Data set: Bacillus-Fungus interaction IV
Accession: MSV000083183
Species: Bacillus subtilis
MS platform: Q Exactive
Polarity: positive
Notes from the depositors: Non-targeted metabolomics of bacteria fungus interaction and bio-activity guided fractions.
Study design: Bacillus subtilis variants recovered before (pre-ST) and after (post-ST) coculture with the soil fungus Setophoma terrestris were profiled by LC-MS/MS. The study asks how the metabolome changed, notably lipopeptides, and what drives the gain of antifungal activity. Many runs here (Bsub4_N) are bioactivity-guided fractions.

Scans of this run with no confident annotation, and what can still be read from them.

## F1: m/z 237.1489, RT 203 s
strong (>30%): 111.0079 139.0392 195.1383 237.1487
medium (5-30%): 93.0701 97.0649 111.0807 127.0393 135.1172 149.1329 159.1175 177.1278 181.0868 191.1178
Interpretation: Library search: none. No formula scored well. Neutral losses: C2H2O to 195.1383, C4H8 to 181.0868, C2H4O2 to 177.1278. Small ions: 159.1175 C12H15+, 139.0392 C7H7O3+, 135.1172 C10H15+, 127.0393 C6H7O3+, 111.0079 C5H3O3+.

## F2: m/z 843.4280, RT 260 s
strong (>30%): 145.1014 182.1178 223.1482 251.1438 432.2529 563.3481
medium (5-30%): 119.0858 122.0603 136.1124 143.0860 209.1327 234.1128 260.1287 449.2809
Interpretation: Tentative composition C44H63N2O14+. Confidence 0.67.

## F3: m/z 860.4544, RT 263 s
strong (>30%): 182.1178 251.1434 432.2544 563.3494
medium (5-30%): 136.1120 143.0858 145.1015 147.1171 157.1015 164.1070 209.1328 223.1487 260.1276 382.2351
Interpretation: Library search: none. No formula scored well. Small ions: 157.1015 C12H13+, 147.1171 C11H15+, 145.1015 C11H13+, 143.0858 C11H11+, 136.1120 C9H14N+.

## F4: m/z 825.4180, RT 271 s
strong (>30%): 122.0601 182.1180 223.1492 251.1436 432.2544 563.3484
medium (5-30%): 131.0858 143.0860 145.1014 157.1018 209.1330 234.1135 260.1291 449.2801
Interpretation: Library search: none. No formula scored well. Small ions: 157.1018 C12H13+, 145.1014 C11H13+, 143.0860 C11H11+, 131.0858 C10H11+.

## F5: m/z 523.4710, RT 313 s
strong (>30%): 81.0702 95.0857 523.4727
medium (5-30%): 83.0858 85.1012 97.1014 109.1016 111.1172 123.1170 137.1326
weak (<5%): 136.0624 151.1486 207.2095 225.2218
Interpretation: Tentative composition C33H63O4+. Confidence 0.66.

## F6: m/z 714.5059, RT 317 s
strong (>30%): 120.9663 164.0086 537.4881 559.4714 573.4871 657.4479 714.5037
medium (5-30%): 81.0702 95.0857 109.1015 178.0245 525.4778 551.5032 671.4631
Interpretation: The ion is C37H74NNaO8P+. Confidence 0.97.

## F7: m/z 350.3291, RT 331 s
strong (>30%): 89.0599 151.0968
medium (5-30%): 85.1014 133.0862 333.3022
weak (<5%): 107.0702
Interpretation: Tentatively 2-[2-(2-tridecoxyethoxy)ethoxy]ethanol, CCCCCCCCCCCCCOCCOCCOCCO or a related isomer (C19H40O4, [M+NH4]+). Confidence 0.57.
Possible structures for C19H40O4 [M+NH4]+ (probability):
2-[2-(2-tridecoxyethoxy)ethoxy]ethanol, CCCCCCCCCCCCCOCCOCCOCCO, p=57%
none of these, p=43%

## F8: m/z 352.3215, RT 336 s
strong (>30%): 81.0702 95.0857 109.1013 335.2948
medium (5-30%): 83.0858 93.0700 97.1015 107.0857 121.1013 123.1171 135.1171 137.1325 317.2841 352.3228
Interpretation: A weak lead: FA 22:3, C22H38O2, [M+NH4]+. Confidence 0.55.

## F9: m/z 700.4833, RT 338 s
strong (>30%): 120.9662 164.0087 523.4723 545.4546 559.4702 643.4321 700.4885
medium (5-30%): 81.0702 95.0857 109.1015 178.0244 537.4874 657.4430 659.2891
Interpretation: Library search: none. No formula scored well. Small ions: 109.1015 C8H13+, 95.0857 C7H11+, 81.0702 C6H9+.

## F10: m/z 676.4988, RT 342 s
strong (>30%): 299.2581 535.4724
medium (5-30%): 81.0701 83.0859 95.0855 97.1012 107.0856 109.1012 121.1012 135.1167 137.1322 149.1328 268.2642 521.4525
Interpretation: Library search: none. Tentative formulas, best first: C36H70NO10+ (96% of fragment height). Small ions: 121.1012 C9H13+, 109.1012 C8H13+, 95.0855 C7H11+, 83.0859 C6H11+, 81.0701 C6H9+.

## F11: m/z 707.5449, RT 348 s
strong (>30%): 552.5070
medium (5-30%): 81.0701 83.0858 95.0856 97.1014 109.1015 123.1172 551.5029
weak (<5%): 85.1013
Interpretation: Tentative composition C38H77NO8P+. What was isolated is the M+1 isotope of that ion.

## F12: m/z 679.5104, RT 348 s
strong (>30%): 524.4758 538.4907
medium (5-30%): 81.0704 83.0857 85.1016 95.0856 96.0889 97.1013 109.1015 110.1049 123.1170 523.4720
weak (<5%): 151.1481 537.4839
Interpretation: The ion is C36H73NO8P+. Likely class: Glycerophospholipids. What was isolated is the M+1 isotope of that ion. Confidence 0.93.

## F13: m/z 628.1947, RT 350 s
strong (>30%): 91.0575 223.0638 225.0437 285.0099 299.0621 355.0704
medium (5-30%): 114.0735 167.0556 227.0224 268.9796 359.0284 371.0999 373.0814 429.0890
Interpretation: Reads as siloxane background ion. Confidence 0.95.

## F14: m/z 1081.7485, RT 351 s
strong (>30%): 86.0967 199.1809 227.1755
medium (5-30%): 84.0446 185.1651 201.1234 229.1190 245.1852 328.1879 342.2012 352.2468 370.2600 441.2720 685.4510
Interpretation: C55H101N8O13+; most likely C55H97N7O13 as [M+NH4]+. No structure assigned. Confidence 0.76.

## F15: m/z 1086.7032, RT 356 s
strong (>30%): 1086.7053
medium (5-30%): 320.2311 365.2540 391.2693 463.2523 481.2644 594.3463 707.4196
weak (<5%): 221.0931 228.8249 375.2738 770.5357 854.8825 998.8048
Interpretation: C55H97N7NaO13+; most likely C55H97N7O13 as [M+Na]+. No structure assigned. Confidence 0.88.

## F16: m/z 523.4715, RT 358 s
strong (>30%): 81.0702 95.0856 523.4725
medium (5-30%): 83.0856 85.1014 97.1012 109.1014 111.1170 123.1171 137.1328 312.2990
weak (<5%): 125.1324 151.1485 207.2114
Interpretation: Tentative composition C33H63O4+. Confidence 0.66.

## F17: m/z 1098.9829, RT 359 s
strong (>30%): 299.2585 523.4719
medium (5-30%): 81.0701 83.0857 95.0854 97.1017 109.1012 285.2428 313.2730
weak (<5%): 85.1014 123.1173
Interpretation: Tentative composition C66H132NO10+.

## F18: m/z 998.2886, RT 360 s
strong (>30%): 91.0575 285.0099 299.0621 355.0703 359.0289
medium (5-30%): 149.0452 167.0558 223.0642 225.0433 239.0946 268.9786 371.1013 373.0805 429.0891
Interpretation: Reads as siloxane background ion. Confidence 0.95.

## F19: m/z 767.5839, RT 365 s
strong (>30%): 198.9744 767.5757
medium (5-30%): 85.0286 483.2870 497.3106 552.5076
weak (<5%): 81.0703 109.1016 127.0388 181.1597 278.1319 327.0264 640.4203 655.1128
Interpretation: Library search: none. No formula scored well. Small ions: 109.1016 C8H13+, 85.0286 C4H5O2+, 81.0703 C6H9+.

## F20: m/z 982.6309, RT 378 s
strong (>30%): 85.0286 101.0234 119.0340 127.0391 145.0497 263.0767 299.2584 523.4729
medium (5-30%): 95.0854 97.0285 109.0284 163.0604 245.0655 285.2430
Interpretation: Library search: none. No formula scored well. Small ions: 127.0391 C6H7O3+, 101.0234 C4H5O3+, 97.0285 C5H5O2+, 95.0854 C7H11+, 85.0286 C4H5O2+.

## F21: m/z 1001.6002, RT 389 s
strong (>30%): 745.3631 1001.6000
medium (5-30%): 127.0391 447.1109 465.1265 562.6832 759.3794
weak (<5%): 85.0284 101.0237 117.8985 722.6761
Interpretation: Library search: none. No formula scored well. Small ions: 101.0237 C4H5O3+, 85.0284 C4H5O2+.

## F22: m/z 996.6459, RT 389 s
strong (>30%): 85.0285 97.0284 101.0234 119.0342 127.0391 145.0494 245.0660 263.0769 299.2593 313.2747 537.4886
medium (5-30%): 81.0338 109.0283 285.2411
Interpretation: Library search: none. No formula scored well. Small ions: 127.0391 C6H7O3+, 101.0234 C4H5O3+, 85.0285 C4H5O2+, 81.0338 C5H5O+.

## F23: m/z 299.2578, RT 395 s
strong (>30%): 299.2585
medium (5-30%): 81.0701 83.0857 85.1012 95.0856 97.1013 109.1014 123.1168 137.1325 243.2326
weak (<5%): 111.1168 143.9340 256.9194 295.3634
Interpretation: A weak lead: MG 15:0, C18H36O4, [M+H-H2O]+. Confidence 0.62.

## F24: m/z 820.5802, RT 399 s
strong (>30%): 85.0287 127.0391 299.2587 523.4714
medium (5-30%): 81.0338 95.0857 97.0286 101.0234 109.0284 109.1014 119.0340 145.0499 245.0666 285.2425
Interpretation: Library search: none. No formula scored well. Small ions: 127.0391 C6H7O3+, 101.0234 C4H5O3+, 97.0286 C5H5O2+, 95.0857 C7H11+, 85.0287 C4H5O2+.

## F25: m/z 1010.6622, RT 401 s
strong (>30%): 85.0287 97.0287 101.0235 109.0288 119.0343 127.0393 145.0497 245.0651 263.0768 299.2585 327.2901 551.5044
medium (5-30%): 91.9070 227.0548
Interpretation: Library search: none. No formula scored well. Small ions: 127.0393 C6H7O3+, 109.0288 C6H5O2+, 101.0235 C4H5O3+, 97.0287 C5H5O2+, 85.0287 C4H5O2+.

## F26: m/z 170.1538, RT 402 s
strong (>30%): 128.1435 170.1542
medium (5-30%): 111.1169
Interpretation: C10H20NO+; most likely C10H19NO as [M+H]+. No structure assigned. Confidence 0.89.
Possible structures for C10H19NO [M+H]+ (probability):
1-(azonan-1-yl)ethanone, CC(=O)N1CCCCCCCC1, p=17%
none of these, p=83%

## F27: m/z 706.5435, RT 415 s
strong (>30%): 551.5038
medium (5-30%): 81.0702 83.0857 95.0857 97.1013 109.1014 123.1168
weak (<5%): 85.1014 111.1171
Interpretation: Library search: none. Tentative formulas, best first: C38H76NO10+ (91% of fragment height); C45H72NO5+ (88% of fragment height). Small ions: 123.1168 C9H15+, 109.1014 C8H13+, 95.0857 C7H11+, 83.0857 C6H11+, 81.0702 C6H9+.

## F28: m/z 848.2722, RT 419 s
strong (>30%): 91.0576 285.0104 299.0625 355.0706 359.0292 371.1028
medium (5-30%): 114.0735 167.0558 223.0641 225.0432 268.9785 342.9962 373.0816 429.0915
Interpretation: Reads as siloxane background ion. Confidence 0.95.

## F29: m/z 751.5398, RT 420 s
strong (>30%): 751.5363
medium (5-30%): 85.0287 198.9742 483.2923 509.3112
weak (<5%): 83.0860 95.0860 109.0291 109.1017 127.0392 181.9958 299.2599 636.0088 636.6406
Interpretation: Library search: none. No formula scored well. Small ions: 127.0392 C6H7O3+, 109.1017 C8H13+, 95.0860 C7H11+, 85.0287 C4H5O2+, 83.0860 C6H11+.
